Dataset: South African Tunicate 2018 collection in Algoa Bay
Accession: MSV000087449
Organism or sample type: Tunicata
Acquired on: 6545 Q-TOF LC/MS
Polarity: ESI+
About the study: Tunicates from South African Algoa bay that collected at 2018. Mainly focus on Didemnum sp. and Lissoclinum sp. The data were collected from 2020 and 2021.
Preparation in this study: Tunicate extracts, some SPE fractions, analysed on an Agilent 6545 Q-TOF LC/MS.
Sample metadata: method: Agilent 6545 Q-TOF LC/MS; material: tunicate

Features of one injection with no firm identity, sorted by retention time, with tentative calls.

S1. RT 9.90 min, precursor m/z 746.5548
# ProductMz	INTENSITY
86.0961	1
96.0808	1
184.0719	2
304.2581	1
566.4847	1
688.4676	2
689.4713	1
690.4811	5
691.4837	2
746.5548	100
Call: Low-mass fragments fit 96.0808 C6H10N+, 86.0961 C5H12N+.

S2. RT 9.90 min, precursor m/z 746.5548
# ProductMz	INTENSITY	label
81.0703	44	C6H9+
84.0178	99
86.0965	98	C5H12N+
95.0101	83	C3H4NaO2+
113.0205	99	C3H6NaO3+
146.9819	63
185.0413	100	C6H10NaO5+
203.0515	54	C6H12NaO6+
318.2761	39	C19H37NNaO+
746.5530	84	precursor
Call: Probably HexCer 36:3;O2, C42H77NO8, as [M+Na]+. A better scan would help confirm this. (p = 0.83)

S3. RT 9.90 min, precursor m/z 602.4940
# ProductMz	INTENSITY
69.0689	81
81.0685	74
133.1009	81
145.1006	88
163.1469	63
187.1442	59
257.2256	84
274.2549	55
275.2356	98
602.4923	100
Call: Low-mass fragments fit 163.1469 C12H19+, 145.1006 C11H13+, 133.1009 C10H13+, 69.0689 C5H9+.

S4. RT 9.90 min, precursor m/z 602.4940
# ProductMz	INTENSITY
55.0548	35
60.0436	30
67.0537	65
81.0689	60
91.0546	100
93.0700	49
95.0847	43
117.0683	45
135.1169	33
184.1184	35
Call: Low-mass fragments fit 135.1169 C10H15+, 95.0847 C7H11+, 93.0700 C7H9+, 91.0546 C7H7+, 81.0689 C6H9+, 67.0537 C5H7+, 60.0436 C2H6NO+, 55.0548 C4H7+.

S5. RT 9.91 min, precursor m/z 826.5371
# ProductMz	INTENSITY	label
81.0695	15	C6H9+
86.0964	45	C5H12N+
87.0997	13
146.9812	55	C2H5NaO4P+
184.0721	86
621.4836	26
622.4928	16
643.4694	100
644.4725	75
645.4782	28
Call: Likely formula C46H78NO8P ([M+Na]+, ion C46H78NNaO8P+). Class: Glycerophospholipids. A better scan would help confirm this. (p = 0.84)

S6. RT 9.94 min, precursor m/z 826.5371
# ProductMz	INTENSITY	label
67.0535	3	C5H7+
86.0967	9	C5H12N+
146.9826	7
184.0721	11
643.4684	14
644.4707	7
767.4595	11	C43H69NaO8P+ (loss of C3H9N)
768.4651	15	C43H70NaO8P+•
769.4699	5
826.5355	100	precursor
Call: Best ion formula, uncertain: C46H78NNaO8P+. Class: Glycerophospholipids. (p = 0.75)

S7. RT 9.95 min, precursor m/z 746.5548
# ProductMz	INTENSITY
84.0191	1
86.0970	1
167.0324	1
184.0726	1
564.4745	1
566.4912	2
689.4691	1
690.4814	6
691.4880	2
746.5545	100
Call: The ion is C42H77NNaO8+. A better scan would help confirm this.

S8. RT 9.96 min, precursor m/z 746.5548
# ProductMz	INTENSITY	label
86.0961	6	C5H12N+
113.0203	3	C3H6NaO3+
146.9812	7
318.2752	6	C19H37NNaO+
564.4763	5	C36H63NNaO2+
565.4828	2	C35H65O5+
566.4895	21	C36H65NNaO2+
567.4937	4
690.4853	2	C38H69NNaO8+ (loss of C4H8)
746.5549	100	precursor
Call: Probably HexCer 36:3;O2, C42H77NO8, as [M+Na]+. (p = 0.90)

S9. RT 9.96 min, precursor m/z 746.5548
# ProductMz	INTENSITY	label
67.0546	34	C5H7+
84.0179	46
86.0966	58	C5H12N+
95.0097	65	C3H4NaO2+
96.0176	66
112.0121	48
113.0208	34	C3H6NaO3+
146.9815	73
185.0412	58	C6H10NaO5+
746.5530	100	precursor
Call: The ion is C42H77NNaO8+. A better scan would help confirm this. (p = 0.91)

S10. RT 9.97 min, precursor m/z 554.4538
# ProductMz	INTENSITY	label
71.0857	85	C5H11+
94.0729	84
107.0830	63
161.1312	71	C12H17+
208.1333	84	C12H18NO2+
233.2245	49
275.2186	100
278.2455	73
479.0859	59
554.4556	61	precursor
Call: Best ion formula, uncertain: C34H61NNaO3+. Another ion of the same compound would help confirm this. (p = 0.76)

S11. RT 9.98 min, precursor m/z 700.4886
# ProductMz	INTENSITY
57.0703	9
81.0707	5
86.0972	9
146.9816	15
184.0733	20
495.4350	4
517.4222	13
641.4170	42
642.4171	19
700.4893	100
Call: The ion is C36H72NNaO8P+. A better scan would help confirm this.

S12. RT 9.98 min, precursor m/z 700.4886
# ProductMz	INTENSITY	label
67.0552	8
71.0738	5
71.0852	16	C5H11+
86.0965	32	C5H12N+
95.0845	12	C7H11+
146.9817	100	C2H5NaO4P+
147.9877	8
184.0732	26
495.4383	12
517.4223	9
Call: Probably PC 28:0, C36H72NO8P, as [M+Na]+. (p = 0.83)

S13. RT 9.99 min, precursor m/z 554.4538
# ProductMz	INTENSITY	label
79.0560	48
130.0773	47	C10H10+•
131.0773	23
133.1031	72
143.0843	50	C11H11+
214.1653	10
216.1858	45	C16H24+•
259.1528	54	C14H22NNaO2+•
335.0855	71
355.2458	100	C21H34NNaO2+•
Call: Best ion formula, uncertain: C34H61NNaO3+. Another ion of the same compound would help confirm this. (p = 0.71)

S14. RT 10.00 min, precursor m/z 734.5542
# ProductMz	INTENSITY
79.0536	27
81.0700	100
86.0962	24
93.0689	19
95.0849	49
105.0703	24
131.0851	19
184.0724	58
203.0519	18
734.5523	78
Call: Low-mass fragments fit 131.0851 C10H11+, 105.0703 C8H9+, 95.0849 C7H11+, 93.0689 C7H9+, 86.0962 C5H12N+, 81.0700 C6H9+, 79.0536 C6H7+. Candidate ion formulas, none certain: C41H77NNaO8+ 0.14.

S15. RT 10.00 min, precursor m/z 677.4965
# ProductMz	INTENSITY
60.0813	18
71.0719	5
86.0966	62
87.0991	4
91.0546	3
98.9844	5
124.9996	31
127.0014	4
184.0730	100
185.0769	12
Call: Low-mass fragments fit 86.0966 C5H12N+, 60.0813 C3H10N+.

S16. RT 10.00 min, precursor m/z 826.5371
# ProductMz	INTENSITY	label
86.0956	17	C5H12N+
104.1056	6
146.9803	10
184.0729	42
643.4695	21
644.4698	12
760.5197	7	C42H76NNaO7P+ (loss of C4H2O)
767.4630	22	C43H69NaO8P+ (loss of C3H9N)
768.4717	18	C43H70NaO8P+•
826.5338	100	precursor
Call: Best ion formula, uncertain: C46H78NNaO8P+. Class: Glycerophospholipids. (p = 0.75)

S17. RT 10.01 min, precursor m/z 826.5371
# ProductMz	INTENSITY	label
67.0551	9
79.0561	11
86.0956	57	C5H12N+
91.0539	29	C7H7+
95.0848	10	C7H11+
109.1021	10
146.9814	100	C2H5NaO4P+
159.1162	14	C12H15+
184.0731	96
514.2350	9
Call: Best ion formula, uncertain: C46H78NNaO8P+. Class: Glycerophospholipids. A better scan would help confirm this. (p = 0.73)

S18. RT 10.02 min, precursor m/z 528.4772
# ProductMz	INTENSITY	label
69.0700	36	C5H9+
81.0683	59
105.0688	56	C8H9+
109.1010	43	C8H13+
187.1485	37	C14H19+
219.2116	45
254.2465	57	C16H32NO+
257.2255	74	C19H29+
274.2523	100	C19H32N+
528.4800	36	precursor
Call: Best ion formula, uncertain: C35H62NO2+. (p = 0.58)

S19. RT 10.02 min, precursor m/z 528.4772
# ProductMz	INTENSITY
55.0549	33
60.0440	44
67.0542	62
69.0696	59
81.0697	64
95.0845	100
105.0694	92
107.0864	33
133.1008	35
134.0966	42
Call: Candidate ion formulas, none certain: C35H62NO2+ 0.81. If right, neutral C35H61NO2, [M+H]+. If C35H62NO2+: main product ions: 134.0966 C9H12N+, 133.1008 C10H13+, 105.0694 C8H9+, 95.0845 C7H11+, 81.0697 C6H9+, 69.0696 C5H9+, 67.0542 C5H7+, 60.0440 C2H6NO+, 55.0549 C4H7+.

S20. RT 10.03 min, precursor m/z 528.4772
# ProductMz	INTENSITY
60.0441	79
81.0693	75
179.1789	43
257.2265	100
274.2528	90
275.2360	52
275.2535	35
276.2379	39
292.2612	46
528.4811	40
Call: Candidate ion formulas, none certain: C35H62NO2+ 0.79. If right, neutral C35H61NO2, [M+H]+. If C35H62NO2+: assigned ions: 292.2612 C19H34NO+, 275.2360 C19H31O+, 274.2528 C19H32N+, 257.2265 C19H29+, 179.1789 C13H23+, 81.0693 C6H9+, 60.0441 C2H6NO+.

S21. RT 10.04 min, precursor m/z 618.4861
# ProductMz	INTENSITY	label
55.0535	29	C4H7+
81.0727	12
87.0436	50	C4H7O2+
107.0858	14	C8H11+
159.1143	17
274.2490	26
328.1842	15
369.2554	22
411.2852	26	C20H44O6P+
618.4822	100	precursor
Call: Best ion formula, uncertain: C34H69NO6P+. (p = 0.51)

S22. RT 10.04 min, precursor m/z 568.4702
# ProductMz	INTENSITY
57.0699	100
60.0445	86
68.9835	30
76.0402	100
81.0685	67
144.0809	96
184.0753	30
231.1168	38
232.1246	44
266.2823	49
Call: Low-mass fragments fit 144.0809 C10H10N+, 60.0445 C2H6NO+, 57.0699 C4H9+.

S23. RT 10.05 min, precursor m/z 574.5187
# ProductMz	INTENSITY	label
55.0537	78	C4H7+
60.0444	100	C2H6NO+
69.0706	56	C5H9+
81.0706	69	C6H9+
82.0644	48	C5H8N+
91.0528	83
95.0845	53	C7H11+
105.0683	74
117.0692	57	C9H9+
145.1015	85	C11H13+
Call: The ion is C37H68NO3+. A better scan would help confirm this. (p = 0.94)

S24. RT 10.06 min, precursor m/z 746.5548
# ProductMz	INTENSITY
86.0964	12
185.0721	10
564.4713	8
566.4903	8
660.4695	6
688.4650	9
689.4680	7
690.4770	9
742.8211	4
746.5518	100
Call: Precursor loses C6H12O6 to 566.4903. Low-mass fragments fit 86.0964 C5H12N+.

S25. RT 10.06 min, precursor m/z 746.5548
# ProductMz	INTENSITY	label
86.0961	46	C5H12N+
107.0857	11	C8H11+
146.9806	23
159.1184	10
184.0766	12
185.0390	12
526.4949	10
564.4781	36
566.4876	79	C36H65NNaO2+
746.5543	100	precursor
Call: Probably HexCer 36:3;O2, C42H77NO8, as [M+Na]+. A better scan would help confirm this. (p = 0.85)

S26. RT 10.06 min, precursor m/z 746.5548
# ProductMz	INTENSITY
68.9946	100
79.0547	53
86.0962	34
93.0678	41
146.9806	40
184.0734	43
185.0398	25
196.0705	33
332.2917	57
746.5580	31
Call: Low-mass fragments fit 86.0962 C5H12N+, 79.0547 C6H7+.

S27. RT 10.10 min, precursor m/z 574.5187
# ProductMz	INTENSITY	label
60.0447	62	C2H6NO+
69.0705	61	C5H9+
79.0547	78	C6H7+
81.0698	66	C6H9+
91.0539	38	C7H7+
95.0844	43	C7H11+
107.0857	100	C8H11+
121.0997	38
131.0856	55	C10H11+
145.1020	66
Call: Best ion formula, uncertain: C37H68NO3+. (p = 0.58)

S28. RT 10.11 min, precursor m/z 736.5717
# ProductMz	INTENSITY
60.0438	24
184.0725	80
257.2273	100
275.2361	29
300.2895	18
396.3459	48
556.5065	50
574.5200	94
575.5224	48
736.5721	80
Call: Precursor loses C6H12O6 to 556.5065. Low-mass fragments fit 60.0438 C2H6NO+.

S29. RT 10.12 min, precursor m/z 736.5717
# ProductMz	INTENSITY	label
57.0701	14	C4H9+
60.0446	24	C2H6NO+
67.0543	15	C5H7+
79.0537	10	C6H7+
81.0692	100	C6H9+
86.0963	17	C5H12N+
95.0848	38	C7H11+
145.1005	12	C11H13+
159.1176	11
184.0737	28
Call: Probably HexCer 37:3;O3, C43H79NO9, as [M+H-H2O]+. A better scan would help confirm this. (p = 0.73)

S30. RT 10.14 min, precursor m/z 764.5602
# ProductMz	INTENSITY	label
71.0727	4
72.0809	4
86.0981	4
124.9998	11	C2H6O4P+
146.9821	6
162.9561	2
184.0732	100
185.0759	9
582.4838	4
764.5634	40	precursor
Call: Probably PC O-36:6, C44H78NO7P, as [M+H]+. (p = 0.86)
